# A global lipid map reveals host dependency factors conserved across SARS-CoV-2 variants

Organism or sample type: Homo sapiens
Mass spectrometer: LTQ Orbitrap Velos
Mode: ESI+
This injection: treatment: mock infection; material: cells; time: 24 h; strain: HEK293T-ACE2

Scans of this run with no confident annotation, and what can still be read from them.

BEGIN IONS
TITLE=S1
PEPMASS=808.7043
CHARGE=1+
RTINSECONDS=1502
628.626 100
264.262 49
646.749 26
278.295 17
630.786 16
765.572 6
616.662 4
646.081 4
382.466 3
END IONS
Tentatively the lipid HexCer 43:1;O2 (C49H95NO8, [M+H-H2O]+).

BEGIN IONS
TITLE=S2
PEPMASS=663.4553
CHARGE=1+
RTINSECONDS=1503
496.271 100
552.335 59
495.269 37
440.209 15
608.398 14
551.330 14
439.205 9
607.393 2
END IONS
Ion formula C42H64O4P+; adduct and structure open.

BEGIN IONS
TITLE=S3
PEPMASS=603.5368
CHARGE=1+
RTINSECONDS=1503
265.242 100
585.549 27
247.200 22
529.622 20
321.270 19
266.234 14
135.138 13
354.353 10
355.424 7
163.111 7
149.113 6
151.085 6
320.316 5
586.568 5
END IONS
Tentative composition C39H71O4+. Some main peaks are unassigned, so the spectrum may be mixed.

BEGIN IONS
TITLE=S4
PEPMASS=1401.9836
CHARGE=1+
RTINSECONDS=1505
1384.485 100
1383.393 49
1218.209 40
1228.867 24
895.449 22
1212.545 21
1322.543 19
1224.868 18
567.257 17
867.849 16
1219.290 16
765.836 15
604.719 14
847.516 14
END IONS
Tentative composition C77H143O17P2+. This ion alone may not settle the call. Some main peaks are unassigned, so the spectrum may be mixed.

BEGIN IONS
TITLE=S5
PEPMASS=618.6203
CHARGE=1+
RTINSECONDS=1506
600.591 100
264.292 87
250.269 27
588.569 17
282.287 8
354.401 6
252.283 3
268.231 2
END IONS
Tentative composition C41H80NO2+. A better scan would help confirm this. Some main peaks are unassigned, so the spectrum may be mixed.

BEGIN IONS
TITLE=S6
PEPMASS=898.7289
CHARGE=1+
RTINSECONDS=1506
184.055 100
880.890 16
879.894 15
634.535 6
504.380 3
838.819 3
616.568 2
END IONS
Tentative composition C52H101NO8P+. Some main peaks are unassigned, so the spectrum may be mixed.

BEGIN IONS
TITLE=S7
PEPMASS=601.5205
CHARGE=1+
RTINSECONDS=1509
601.521 100 precursor
95.086 55 C7H11+
109.102 38 C8H13+
250.254 28
264.270 26
121.102 25 C9H13+
135.117 22 C10H15+
97.102 21 C7H13+
123.117 21 C9H15+
265.252 17 C18H33O+
263.238 16 C18H31O+
107.086 13 C8H11+
93.070 12 C7H9+
149.133 12 C11H17+
END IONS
C39H69O4+; most likely C39H70O5 as [M+H-H2O]+. No structure assigned. (p = 0.82)

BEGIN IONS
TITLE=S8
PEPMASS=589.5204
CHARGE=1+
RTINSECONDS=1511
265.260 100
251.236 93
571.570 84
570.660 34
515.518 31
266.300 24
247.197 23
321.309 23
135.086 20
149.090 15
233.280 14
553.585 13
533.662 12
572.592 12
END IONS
Tentative composition C38H69O4+. Some main peaks are unassigned, so the spectrum may be mixed.

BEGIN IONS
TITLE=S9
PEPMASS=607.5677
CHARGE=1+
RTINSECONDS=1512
267.196 100 C16H27O3+
249.217 23
551.272 17
137.125 10
151.169 7
165.151 7
325.359 6
179.129 4 C8H19O4+
193.176 4
589.599 4
239.247 4
495.390 2
285.344 2
END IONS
Ion formula C39H75O4+; adduct and structure open. Class: Glycerolipids. A better scan would help confirm this. (p = 0.98)

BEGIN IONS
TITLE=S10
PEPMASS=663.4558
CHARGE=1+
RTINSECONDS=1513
496.272 100
552.335 100 C34H49O4P+•
495.268 43 C30H40O4P+
608.397 33 C38H57O4P+•
551.331 22 C34H48O4P+
440.209 11
439.206 6 C26H32O4P+
607.392 3
END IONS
Likely Tris(2,4-di-tert-butylphenyl)phosphate, CC(C)(C)c1ccc(OP(=O)(Oc2ccc(C(C)(C)C)cc2C(C)(C)C)Oc2ccc(C(C)(C)C)cc2C(C)(C)C)c(C(C)(C)C)c1 (C42H63O4P, [M+H]+). Class: Organic phosphoric acids and derivatives. (p = 0.82).
Structure candidates for C42H63O4P [M+H]+, most likely first: Tris(2,4-di-tert-butylphenyl)phosphate, CC(C)(C)c1ccc(OP(=O)(Oc2ccc(C(C)(C)C)cc2C(C)(C)C)Oc2ccc(C(C)(C)C)cc2C(C)(C)C)c(C(C)(C)C)c1 0.82; not listed 0.18

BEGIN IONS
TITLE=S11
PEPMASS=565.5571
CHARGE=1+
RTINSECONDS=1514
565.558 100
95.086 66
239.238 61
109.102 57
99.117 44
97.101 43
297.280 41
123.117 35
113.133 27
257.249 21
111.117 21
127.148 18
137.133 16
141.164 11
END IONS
Tentative formulas, best first: C37H73O3+ (score 0.78, explains 98%). If right, neutral C37H72O3, [M+H]+. Under C37H73O3+: main product ions: 297.280 C19H37O2+, 257.249 C16H33O2+, 239.238 C16H31O+, 141.164 C10H21+, 137.133 C10H17+, 127.148 C9H19+, 123.117 C9H15+, 113.133 C8H17+, 111.117 C8H15+, 109.102 C8H13+, 99.117 C7H15+, 97.101 C7H13+, 95.086 C7H11+. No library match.

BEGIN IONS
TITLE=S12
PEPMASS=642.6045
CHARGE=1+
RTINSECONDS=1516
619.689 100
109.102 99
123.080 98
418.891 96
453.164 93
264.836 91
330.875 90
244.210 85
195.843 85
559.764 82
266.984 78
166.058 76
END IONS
Tentative composition C39H80NO5+.

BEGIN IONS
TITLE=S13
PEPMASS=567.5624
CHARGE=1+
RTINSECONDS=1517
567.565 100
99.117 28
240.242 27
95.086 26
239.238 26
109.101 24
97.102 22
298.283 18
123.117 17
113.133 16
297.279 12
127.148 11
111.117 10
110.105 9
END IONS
Fragments with one fitting formula: 127.148 C9H19+, 123.117 C9H15+, 113.133 C8H17+, 111.117 C8H15+, 109.101 C8H13+, 99.117 C7H15+, 97.102 C7H13+, 95.086 C7H11+. No formula scored well. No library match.

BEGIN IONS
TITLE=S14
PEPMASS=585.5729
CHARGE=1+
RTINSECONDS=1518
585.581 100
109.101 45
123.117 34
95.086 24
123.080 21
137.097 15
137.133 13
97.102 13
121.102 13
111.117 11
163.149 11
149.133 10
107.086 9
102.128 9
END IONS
Fragments with one fitting formula: 163.149 C12H19+, 149.133 C11H17+, 137.133 C10H17+, 123.117 C9H15+, 121.102 C9H13+, 111.117 C8H15+, 109.101 C8H13+, 107.086 C8H11+, 102.128 C6H16N+, 97.102 C7H13+, 95.086 C7H11+. Tentative formulas, best first: C39H73N2O+ (score 0.28, explains 83%). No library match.

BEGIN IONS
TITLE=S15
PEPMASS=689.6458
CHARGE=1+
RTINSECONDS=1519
689.647 100 precursor
95.086 31 C7H11+
109.102 22 C8H13+
97.102 22 C7H13+
265.254 17 C18H33O+
111.117 15 C8H15+
123.117 13 C9H15+
135.117 12 C10H15+
121.102 12 C9H13+
137.133 7 C10H17+
247.243 6 C18H31+
149.133 6 C11H17+
151.149 6 C11H19+
125.133 5 C9H17+
END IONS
Tentative composition C45H85O4+.
